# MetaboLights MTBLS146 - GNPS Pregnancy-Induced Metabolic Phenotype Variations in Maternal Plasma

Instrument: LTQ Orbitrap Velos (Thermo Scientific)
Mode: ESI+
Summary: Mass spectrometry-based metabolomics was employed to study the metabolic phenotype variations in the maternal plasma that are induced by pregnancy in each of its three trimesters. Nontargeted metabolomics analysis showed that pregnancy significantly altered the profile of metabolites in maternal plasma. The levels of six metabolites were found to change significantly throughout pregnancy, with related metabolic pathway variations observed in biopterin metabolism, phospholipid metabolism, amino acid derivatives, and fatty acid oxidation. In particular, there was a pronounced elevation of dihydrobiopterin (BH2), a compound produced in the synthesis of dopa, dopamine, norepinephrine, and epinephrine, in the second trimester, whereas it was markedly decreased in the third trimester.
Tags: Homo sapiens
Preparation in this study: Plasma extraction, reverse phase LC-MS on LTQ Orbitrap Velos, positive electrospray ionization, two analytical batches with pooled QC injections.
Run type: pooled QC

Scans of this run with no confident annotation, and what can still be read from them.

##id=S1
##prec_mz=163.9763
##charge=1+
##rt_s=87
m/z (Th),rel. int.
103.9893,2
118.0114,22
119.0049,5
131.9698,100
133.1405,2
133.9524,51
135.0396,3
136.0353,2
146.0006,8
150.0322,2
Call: Reads as inorganic or metal-containing ion. This scan alone may not settle the call. Confidence 0.72.

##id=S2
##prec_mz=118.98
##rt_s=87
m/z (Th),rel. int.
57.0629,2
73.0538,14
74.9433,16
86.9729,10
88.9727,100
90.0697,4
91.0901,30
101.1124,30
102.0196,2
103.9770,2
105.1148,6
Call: Reads as inorganic or metal-containing ion. This scan alone may not settle the call. Confidence 0.78.

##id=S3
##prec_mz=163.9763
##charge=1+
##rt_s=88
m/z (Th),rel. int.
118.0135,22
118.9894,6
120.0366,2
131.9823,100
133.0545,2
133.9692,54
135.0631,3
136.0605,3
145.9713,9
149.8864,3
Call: Reads as inorganic or metal-containing ion. This scan alone may not settle the call. Confidence 0.77.
